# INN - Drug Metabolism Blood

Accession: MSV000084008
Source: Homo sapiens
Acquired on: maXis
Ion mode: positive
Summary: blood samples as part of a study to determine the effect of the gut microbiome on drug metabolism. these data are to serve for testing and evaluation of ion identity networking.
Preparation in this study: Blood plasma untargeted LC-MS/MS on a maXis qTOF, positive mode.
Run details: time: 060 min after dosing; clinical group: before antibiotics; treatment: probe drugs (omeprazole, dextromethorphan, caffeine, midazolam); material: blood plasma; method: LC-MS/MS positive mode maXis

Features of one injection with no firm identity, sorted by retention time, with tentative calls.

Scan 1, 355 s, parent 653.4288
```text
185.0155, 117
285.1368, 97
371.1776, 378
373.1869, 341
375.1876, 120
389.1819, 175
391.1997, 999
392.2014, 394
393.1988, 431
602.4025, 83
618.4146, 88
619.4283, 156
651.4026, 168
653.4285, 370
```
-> Tentative formulas, best first: C35H62N2O7P+ (score 0.12, explains 85%).

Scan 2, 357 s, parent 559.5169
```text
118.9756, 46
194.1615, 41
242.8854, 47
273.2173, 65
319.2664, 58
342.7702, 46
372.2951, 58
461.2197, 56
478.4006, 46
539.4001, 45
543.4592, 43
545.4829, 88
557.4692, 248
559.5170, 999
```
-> Tentative composition C34H68N2NaO2+. Another ion of the same compound would help confirm this.

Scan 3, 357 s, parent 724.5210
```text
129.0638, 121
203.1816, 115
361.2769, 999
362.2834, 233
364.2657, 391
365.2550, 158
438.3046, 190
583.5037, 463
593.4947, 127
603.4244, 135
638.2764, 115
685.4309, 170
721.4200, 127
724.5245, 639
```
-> A weak lead: PE O-36:5, C41H74NO7P, [M+H]+. (p = 0.58).
Peak formulas, by exact mass: m/z 724.5245 C41H75NO7P+ precursor; m/z 203.1816 C15H23+

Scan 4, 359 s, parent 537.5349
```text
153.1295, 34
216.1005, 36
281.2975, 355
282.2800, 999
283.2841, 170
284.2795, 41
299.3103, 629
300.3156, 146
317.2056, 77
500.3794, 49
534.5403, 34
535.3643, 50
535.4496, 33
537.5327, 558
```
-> [M+H]+ of C34H68N2O2; a weak lead is N-[2-(hexadecanoylamino)ethyl]hexadecanamide, CCCCCCCCCCCCCCCC(=O)NCCNC(=O)CCCCCCCCCCCCCCC or something close to it. (p = 0.63).
Candidates for C34H68N2O2 [M+H]+, with the chance of each: N-[2-(hexadecanoylamino)ethyl]hexadecanamide, CCCCCCCCCCCCCCCC(=O)NCCNC(=O)CCCCCCCCCCCCCCC, p=0.63; none of these, p=0.37
Peak formulas, by exact mass: m/z 537.5327 C34H69N2O2+ precursor; m/z 282.2800 C18H36NO+; m/z 281.2975 C18H37N2+

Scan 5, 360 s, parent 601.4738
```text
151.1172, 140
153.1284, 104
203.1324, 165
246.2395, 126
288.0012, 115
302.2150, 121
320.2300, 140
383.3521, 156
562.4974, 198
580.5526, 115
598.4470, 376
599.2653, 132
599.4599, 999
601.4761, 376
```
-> Tentative composition C36H66NaO5+. Another ion of the same compound would help confirm this.

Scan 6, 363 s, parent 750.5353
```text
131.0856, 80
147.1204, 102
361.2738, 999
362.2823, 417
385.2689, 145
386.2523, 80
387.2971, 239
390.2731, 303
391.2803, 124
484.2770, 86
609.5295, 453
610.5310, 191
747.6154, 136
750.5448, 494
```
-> Tentative composition C43H77NO7P+. Likely class: Glycerophospholipids. This scan alone may not settle the call. (p = 0.84).
Peak formulas, by exact mass: m/z 609.5295 C41H69O3+; m/z 484.2770 C25H43NO6P+; m/z 390.2731 C20H41NO4P+; m/z 361.2738 C23H37O3+; m/z 131.0856 C10H11+

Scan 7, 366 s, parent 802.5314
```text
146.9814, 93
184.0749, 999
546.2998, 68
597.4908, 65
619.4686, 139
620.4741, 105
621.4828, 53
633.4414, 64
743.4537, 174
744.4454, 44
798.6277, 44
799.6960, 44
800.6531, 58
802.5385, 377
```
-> Tentative composition C44H78NNaO8P+. This scan alone may not settle the call. (p = 0.79).
Peak formulas, by exact mass: m/z 802.5385 C44H78NNaO8P+ precursor; m/z 146.9814 C2H5NaO4P+

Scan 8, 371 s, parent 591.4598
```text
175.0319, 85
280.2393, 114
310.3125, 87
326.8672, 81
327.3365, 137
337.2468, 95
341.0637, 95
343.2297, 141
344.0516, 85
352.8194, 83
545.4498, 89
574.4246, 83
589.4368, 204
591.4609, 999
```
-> Tentative composition C36H63O6+. This scan alone may not settle the call.

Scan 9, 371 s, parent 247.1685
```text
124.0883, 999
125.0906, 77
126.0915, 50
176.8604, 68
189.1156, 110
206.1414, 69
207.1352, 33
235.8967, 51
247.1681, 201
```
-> Tentative composition C12H19N6+. This scan alone may not settle the call. (p = 0.86).
Peak formulas, by exact mass: m/z 247.1681 C12H19N6+ precursor; m/z 206.1414 C10H16N5+ loss of C2H3N; m/z 189.1156 C10H13N4+ loss of C2H6N2; m/z 124.0883 C6H10N3+

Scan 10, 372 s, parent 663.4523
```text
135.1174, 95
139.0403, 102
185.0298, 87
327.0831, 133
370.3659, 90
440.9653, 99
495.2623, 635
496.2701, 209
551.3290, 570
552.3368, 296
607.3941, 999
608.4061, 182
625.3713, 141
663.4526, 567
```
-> Likely formula C42H63O4P ([M+H]+, ion C42H64O4P+). (p = 0.82).
Candidates for C42H63O4P [M+H]+, with the chance of each: Tris(2,4-di-tert-butylphenyl)phosphate, CC(C)(C)c1ccc(OP(=O)(Oc2ccc(C(C)(C)C)cc2C(C)(C)C)Oc2ccc(C(C)(C)C)cc2C(C)(C)C)c(C(C)(C)C)c1, p=0.42; none of these, p=0.58
Peak formulas, by exact mass: m/z 663.4526 C42H64O4P+ precursor; m/z 607.3941 C38H56O4P+ loss of C4H8; m/z 551.3290 C34H48O4P+; m/z 495.2623 C30H40O4P+; m/z 135.1174 C10H15+

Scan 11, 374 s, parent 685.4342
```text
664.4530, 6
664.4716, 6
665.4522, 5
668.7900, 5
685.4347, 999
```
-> The ion is C42H63NaO4P+. Another ion of the same compound would help confirm this.

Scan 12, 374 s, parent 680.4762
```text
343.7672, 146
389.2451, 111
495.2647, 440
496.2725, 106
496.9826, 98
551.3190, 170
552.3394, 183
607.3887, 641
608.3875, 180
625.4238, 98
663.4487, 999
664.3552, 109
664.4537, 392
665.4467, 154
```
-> Tentative composition C42H67NO4P+. This scan alone may not settle the call. (p = 0.76).
Peak formulas, by exact mass: m/z 663.4487 C42H64O4P+ loss of NH3; m/z 608.3875 C37H55NO4P+ loss of C5H12; m/z 607.3887 C38H56O4P+ loss of C4H11N; m/z 495.2647 C30H40O4P+

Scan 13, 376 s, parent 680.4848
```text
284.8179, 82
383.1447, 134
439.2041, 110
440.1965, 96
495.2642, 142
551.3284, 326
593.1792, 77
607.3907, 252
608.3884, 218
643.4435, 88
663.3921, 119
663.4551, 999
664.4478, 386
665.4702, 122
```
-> Tentative composition C42H67NO4P+. This scan alone may not settle the call. (p = 0.78).
Peak formulas, by exact mass: m/z 664.4478 C41H63NO4P+ loss of CH4; m/z 663.4551 C42H64O4P+ loss of NH3; m/z 608.3884 C37H55NO4P+ loss of C5H12; m/z 607.3907 C38H56O4P+ loss of C4H11N; m/z 551.3284 C34H48O4P+; m/z 495.2642 C30H40O4P+; m/z 440.1965 C25H31NO4P+; m/z 439.2041 C26H32O4P+; m/z 383.1447 C22H24O4P+

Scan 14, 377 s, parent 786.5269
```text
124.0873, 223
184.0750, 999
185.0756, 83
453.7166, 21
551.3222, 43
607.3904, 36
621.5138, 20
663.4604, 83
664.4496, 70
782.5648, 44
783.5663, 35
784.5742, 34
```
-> Likely formula C42H76NO10P ([M+H]+, ion C42H77NO10P+). Likely class: Glycerophospholipids. (p = 0.72).
Peak formulas, by exact mass: m/z 663.4604 C35H68O9P+

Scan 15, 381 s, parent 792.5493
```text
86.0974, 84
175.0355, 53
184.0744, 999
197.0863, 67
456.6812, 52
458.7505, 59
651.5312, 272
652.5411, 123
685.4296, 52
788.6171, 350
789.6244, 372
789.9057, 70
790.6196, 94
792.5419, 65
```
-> Tentative composition C45H79NO8P+. (p = 0.58).
Peak formulas, by exact mass: m/z 652.5411 C39H75NO4P+; m/z 175.0355 C3H12O6P+; m/z 86.0974 C5H12N+

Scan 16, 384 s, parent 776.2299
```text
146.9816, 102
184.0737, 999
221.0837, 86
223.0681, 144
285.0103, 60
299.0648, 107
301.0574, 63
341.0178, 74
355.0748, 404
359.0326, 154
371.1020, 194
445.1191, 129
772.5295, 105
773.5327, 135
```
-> Likely siloxane background ion. This scan alone may not settle the call. (p = 0.91)

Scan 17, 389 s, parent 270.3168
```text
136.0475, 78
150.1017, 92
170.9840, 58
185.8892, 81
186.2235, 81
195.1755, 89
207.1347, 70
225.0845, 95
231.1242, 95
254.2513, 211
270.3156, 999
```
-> Tentative composition C18H40N+.

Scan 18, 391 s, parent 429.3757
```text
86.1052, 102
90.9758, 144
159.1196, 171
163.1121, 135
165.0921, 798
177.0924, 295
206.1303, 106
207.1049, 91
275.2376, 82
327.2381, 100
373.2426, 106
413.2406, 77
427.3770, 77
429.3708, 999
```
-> The ion is C29H49O2+. Likely class: Prenol lipids. This scan alone may not settle the call. (p = 0.97).
Candidates for C29H48O2 [M+H]+, with the chance of each: Cc1c(C)c2c(c(C)c1O)C=CC(C)(CCCC(C)CCCC(C)CCCC(C)C)O2, p=0.24; C=C(C)C(CCC(C)CCCC(C)C)CCC1(C)CCc2c(C)c(O)c(C)c(C)c2O1, p=0.04; none of these, p=0.72
Peak formulas, by exact mass: m/z 429.3708 C29H49O2+ precursor; m/z 275.2376 C19H31O+; m/z 177.0924 C11H13O2+; m/z 165.0921 C10H13O2+; m/z 163.1121 C11H15O+

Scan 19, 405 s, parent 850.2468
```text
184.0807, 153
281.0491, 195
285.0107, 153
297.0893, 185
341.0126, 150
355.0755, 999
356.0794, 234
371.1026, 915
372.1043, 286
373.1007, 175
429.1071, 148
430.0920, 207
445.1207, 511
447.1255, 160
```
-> Likely siloxane background ion. This scan alone may not settle the call. (p = 0.90)

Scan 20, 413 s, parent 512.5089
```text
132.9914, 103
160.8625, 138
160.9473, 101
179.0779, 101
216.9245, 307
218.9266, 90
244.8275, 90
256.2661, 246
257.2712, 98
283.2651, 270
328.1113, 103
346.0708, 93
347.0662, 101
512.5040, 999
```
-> Tentative composition C32H66NO3+. This scan alone may not settle the call.

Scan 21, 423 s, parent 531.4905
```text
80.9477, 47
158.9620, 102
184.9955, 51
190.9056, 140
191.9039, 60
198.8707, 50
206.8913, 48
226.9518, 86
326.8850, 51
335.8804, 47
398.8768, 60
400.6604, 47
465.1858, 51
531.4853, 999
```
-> Tentative composition C32H64N2NaO2+. Another ion of the same compound would help confirm this.

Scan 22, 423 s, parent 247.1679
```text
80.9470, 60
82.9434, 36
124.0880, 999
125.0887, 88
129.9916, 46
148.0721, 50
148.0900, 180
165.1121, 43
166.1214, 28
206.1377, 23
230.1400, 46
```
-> Tentative composition C16H23O2+. (p = 0.54)

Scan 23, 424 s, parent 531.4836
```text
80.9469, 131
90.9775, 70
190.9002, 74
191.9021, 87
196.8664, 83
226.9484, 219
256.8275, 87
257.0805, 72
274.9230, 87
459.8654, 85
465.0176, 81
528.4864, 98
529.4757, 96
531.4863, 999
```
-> The ion is C32H64N2NaO2+. Another ion of the same compound would help confirm this.

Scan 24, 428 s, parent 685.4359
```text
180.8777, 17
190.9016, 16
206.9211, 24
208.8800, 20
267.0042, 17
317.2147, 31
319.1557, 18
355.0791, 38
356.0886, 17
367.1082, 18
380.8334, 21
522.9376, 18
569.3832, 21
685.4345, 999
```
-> Likely siloxane background ion. This scan alone may not settle the call. (p = 0.92)

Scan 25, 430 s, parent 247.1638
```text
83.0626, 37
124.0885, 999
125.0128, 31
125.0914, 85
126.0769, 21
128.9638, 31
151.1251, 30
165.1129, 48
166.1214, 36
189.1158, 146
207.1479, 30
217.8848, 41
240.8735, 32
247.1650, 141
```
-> The ion is C12H19N6+. This scan alone may not settle the call. (p = 0.93).
Peak formulas, by exact mass: m/z 247.1650 C12H19N6+ precursor; m/z 165.1129 C8H13N4+ loss of C4H6N2; m/z 124.0885 C6H10N3+

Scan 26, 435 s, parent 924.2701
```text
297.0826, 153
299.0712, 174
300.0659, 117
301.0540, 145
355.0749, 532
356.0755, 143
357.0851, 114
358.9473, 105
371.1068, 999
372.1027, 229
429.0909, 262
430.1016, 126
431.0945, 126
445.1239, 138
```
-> Likely siloxane background ion. This scan alone may not settle the call. (p = 0.93)

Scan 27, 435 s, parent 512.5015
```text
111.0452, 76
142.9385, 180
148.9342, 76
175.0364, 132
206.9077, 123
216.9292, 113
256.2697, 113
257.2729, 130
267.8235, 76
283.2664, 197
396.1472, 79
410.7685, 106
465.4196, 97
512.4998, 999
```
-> Tentative composition C32H66NO3+. This scan alone may not settle the call.

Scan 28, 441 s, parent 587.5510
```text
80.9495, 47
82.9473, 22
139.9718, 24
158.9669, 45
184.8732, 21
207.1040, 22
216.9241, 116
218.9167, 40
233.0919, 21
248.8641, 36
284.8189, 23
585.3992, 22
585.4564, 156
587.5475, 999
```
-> The ion is C36H72N2NaO2+. Another ion of the same compound would help confirm this.

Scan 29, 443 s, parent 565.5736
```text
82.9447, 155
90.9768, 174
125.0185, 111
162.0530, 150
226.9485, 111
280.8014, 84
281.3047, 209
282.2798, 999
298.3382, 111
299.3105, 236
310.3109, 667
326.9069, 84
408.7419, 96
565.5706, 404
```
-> [M+H]+ of C36H72N2O2; a weak lead is N-[2-(hexadecanoylamino)ethyl]octadecanamide, CCCCCCCCCCCCCCCCCC(=O)NCCNC(=O)CCCCCCCCCCCCCCC or something close to it. This scan alone may not settle the call. (p = 0.69).
Candidates for C36H72N2O2 [M+H]+, with the chance of each: N-[2-(hexadecanoylamino)ethyl]octadecanamide, CCCCCCCCCCCCCCCCCC(=O)NCCNC(=O)CCCCCCCCCCCCCCC, p=0.69; none of these, p=0.31
Peak formulas, by exact mass: m/z 565.5706 C36H73N2O2+ precursor; m/z 310.3109 C20H40NO+; m/z 282.2798 C18H36NO+
